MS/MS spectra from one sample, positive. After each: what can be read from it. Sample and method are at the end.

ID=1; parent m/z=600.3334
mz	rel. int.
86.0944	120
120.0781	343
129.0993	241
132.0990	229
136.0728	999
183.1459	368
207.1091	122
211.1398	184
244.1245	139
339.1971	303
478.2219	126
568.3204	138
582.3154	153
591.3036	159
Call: Low-mass fragments fit 86.0944 C5H12N+. Retention 4.1 min.

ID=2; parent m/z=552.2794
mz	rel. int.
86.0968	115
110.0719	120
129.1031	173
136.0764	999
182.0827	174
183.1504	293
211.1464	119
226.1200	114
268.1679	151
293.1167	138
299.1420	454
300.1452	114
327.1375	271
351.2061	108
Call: Low-mass fragments fit 86.0968 C5H12N+. Retention 3.6 min.

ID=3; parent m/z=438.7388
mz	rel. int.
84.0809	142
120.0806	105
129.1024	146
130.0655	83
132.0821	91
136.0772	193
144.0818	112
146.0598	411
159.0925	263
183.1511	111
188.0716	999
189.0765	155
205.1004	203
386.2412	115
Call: Low-mass fragments fit 84.0809 C5H10N+. Retention 3.6 min.

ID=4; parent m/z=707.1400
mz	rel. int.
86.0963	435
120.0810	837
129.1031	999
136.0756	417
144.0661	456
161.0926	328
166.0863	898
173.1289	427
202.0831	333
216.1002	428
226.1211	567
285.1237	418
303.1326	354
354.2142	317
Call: Low-mass fragments fit 86.0963 C5H12N+. Retention 3.6 min.

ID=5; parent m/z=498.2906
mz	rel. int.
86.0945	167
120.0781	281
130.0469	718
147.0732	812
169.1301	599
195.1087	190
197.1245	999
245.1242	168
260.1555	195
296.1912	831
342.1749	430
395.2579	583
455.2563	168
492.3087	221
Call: Low-mass fragments fit 86.0945 C5H12N+. Retention 4.1 min.

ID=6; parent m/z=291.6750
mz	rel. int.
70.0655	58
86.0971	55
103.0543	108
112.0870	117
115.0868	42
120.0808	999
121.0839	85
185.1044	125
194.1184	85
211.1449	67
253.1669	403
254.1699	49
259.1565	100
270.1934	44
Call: Low-mass fragments fit 86.0971 C5H12N+, 70.0655 C4H8N+. Retention 3.6 min.

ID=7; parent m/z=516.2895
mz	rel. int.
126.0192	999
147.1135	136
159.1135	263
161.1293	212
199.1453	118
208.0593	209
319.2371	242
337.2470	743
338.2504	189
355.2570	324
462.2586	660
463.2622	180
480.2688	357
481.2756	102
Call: Tentative composition C26H44NO7S+. What was isolated is the M+2 isotope of that ion. Retention 4.1 min.

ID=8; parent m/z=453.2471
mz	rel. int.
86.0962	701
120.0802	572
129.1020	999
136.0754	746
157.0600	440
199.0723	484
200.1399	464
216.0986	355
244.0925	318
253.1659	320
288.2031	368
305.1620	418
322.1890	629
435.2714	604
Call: Candidate ion formulas, none certain: C25H33N4O4+ 0.11. Low-mass fragments fit 86.0962 C5H12N+. Retention 3.5 min.

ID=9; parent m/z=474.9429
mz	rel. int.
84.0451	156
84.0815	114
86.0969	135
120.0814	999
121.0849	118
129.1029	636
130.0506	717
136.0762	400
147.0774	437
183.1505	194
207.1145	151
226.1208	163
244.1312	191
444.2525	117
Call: Low-mass fragments fit 86.0969 C5H12N+, 84.0815 C5H10N+, 84.0451 C4H6NO+. Retention 3.4 min.

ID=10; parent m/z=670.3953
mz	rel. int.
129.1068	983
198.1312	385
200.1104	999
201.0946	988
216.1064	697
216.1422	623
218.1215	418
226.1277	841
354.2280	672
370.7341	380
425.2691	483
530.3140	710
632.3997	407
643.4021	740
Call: No confident match or formula. Retention 3.3 min.

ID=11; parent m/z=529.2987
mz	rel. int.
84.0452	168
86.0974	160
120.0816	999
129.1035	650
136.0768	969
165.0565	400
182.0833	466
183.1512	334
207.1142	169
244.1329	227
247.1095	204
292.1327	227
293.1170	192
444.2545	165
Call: Tentative composition C28H41N4O6+. The call may need more than this one scan. Retention 3.6 min.

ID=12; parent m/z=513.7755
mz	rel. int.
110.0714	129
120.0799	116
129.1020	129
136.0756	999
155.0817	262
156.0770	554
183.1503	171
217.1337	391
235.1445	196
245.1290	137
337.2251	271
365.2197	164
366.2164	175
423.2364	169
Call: Low-mass fragments fit 136.0756 C8H10NO+. Retention 3.5 min.

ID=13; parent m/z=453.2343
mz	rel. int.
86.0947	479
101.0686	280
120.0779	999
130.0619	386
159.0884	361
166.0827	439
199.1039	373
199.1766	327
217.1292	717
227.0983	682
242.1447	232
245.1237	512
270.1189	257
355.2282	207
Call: Low-mass fragments fit 101.0686 C4H9N2O+, 86.0947 C5H12N+. Retention 4.1 min.

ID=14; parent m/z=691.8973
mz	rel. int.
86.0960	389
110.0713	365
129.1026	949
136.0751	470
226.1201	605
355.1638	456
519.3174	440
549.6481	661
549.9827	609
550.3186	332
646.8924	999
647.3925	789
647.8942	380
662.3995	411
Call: Low-mass fragments fit 86.0960 C5H12N+. Retention 3.6 min.

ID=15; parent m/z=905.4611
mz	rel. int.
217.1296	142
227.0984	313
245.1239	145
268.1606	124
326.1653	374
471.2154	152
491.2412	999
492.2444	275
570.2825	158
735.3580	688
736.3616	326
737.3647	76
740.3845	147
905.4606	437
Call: [M+H]+ of C46H64N8O11; a weak lead is CC(NC(=O)C(NC(=O)C(N)Cc1ccccc1)C(C)C)C(=O)N1CCCC1C(=O)NC(Cc1ccccc1)C(=O)N1CCCC1C(=O)NC(CCC(=O)O)C(=O)NC(C(=O)O)C(C)C or something close to it. Likely class: Carboxylic acids and derivatives. A better scan would help confirm this. Retention 4.1 min.
Ranked candidates for C46H64N8O11 [M+H]+: CC(NC(=O)C(NC(=O)C(N)Cc1ccccc1)C(C)C)C(=O)N1CCCC1C(=O)NC(Cc1ccccc1)C(=O)N1CCCC1C(=O)NC(CCC(=O)O)C(=O)NC(C(=O)O)C(C)C (54%); other (46%)

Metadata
Organism or sample type: Mus musculus
Mass spectrometer: impact
Study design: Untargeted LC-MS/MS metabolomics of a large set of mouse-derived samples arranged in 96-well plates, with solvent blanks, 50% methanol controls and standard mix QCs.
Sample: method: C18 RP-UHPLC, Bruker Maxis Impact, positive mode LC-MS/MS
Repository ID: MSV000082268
